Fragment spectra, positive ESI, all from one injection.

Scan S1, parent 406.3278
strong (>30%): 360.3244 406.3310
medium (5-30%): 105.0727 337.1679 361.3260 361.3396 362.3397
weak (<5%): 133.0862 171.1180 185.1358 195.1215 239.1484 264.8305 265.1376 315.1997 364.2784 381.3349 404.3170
Best ion formula, uncertain: C23H45NNaO3+. RT = 696 s.
Annotated peaks: 360.3244 = C22H43NNaO+; 362.3397 = C22H45NNaO+; 406.3310 = C23H45NNaO3+ precursor

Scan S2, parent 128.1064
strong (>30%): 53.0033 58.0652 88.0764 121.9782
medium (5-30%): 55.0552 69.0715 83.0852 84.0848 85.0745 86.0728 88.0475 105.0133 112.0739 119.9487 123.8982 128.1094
Best ion formula, uncertain: C7H14NO+. RT = 699 s

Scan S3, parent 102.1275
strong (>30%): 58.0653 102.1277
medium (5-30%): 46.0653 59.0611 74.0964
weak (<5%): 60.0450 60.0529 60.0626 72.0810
[M+H]+ of C6H15N, probably Triethylamine, CCN(CC)CC. RT = 702 s.
Annotated peaks: 46.0653 = C2H8N+; 58.0653 = C3H8N+; 72.0810 = C4H10N+; 74.0964 = C4H12N+; 102.1277 = C6H16N+ precursor
Candidates for C6H15N [M+H]+, with the chance of each: Triethylamine, CCN(CC)CC (82%); none of these (18%)

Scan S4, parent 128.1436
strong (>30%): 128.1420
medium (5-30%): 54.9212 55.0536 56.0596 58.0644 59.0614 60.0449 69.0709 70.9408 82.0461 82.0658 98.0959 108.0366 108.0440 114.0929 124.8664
Best ion formula, uncertain: C8H18N+. RT = 711 s

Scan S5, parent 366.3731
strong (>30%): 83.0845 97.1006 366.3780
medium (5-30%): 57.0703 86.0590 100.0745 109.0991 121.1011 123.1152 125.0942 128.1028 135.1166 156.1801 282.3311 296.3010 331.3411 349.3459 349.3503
Losses from the precursor: NH3 to 349.3459. Low-mass fragments fit 135.1166 C10H15+, 121.1011 C9H13+, 97.1006 C7H13+, 57.0703 C4H9+. Formula: undetermined. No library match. RT = 712 s

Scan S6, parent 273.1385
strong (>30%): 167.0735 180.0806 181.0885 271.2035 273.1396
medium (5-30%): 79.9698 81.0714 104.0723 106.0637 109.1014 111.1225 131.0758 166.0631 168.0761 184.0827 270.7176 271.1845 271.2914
C19H17N2+; most likely C19H16N2 as [M+H]+. No structure assigned. RT = 712 s.
Annotated peaks: 167.0735 = C12H9N+•; 180.0806 = C13H10N+; 181.0885 = C13H11N+•; 273.1396 = C19H17N2+ precursor

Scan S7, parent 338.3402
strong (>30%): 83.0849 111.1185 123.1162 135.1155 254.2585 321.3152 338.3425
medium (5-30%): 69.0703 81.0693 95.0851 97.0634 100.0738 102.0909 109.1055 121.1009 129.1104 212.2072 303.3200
Ion formula C22H44NO+; adduct and structure open. RT = 714 s

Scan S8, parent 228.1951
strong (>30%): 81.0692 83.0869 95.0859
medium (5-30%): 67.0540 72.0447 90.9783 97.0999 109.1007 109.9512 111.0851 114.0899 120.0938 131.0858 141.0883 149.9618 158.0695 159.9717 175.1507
Ion formula C13H26NO2+; adduct and structure open. RT = 721 s

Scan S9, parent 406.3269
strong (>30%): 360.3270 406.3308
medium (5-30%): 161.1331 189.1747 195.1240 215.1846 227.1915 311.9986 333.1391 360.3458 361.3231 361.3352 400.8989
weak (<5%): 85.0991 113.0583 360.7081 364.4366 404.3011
Ion formula C23H45NNaO3+; adduct and structure open. Another ion of the same compound would help confirm this. RT = 721 s

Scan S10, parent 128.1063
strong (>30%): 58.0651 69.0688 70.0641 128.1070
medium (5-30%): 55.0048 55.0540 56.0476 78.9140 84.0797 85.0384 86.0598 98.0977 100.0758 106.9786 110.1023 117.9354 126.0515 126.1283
Best ion formula, uncertain: C7H14NO+. RT = 725 s

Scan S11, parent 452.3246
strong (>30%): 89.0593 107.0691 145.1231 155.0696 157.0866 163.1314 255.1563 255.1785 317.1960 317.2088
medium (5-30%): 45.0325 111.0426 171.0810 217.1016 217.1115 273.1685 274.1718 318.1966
Low-mass fragments fit 157.0866 C8H13O3+, 145.1231 C8H17O2+, 89.0593 C4H9O2+. Possible markers: 89.0593 (polyethylene glycol unit). Formula: undetermined. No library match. RT = 725 s

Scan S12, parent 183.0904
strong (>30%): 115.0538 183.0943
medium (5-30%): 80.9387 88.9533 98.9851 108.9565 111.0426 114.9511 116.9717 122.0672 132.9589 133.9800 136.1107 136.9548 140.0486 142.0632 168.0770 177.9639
Low-mass fragments fit 115.0538 C9H7+. Formula: undetermined. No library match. RT = 726 s

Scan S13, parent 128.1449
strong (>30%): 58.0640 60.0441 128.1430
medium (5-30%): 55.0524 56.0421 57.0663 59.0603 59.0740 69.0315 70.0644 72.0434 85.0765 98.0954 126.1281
C8H18N+; most likely C8H17N as [M+H]+. No structure assigned. RT = 726 s

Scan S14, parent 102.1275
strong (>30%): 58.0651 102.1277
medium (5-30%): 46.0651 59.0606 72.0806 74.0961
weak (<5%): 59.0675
[M+H]+ of C6H15N, probably Triethylamine, CCN(CC)CC. Class: Organonitrogen compounds. RT = 727 s.
Annotated peaks: 46.0651 = C2H8N+; 58.0651 = C3H8N+; 72.0806 = C4H10N+; 74.0961 = C4H12N+; 102.1277 = C6H16N+ precursor
Candidates for C6H15N [M+H]+, with the chance of each: Triethylamine, CCN(CC)CC (82%); none of these (18%)

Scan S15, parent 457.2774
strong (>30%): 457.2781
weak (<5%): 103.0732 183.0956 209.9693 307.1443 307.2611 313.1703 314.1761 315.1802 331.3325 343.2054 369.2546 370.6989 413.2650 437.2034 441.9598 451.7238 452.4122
Best ion formula, uncertain: C22H42NaO8+. This scan alone may not settle the call. RT = 749 s

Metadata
Organism or sample type: Dictyotales
Instrument: UHPLC-ESI-MS qTof
Preparation in this study: Algal samples extracted, analysed by UHPLC-ESI-qTOF MS/MS.
Project: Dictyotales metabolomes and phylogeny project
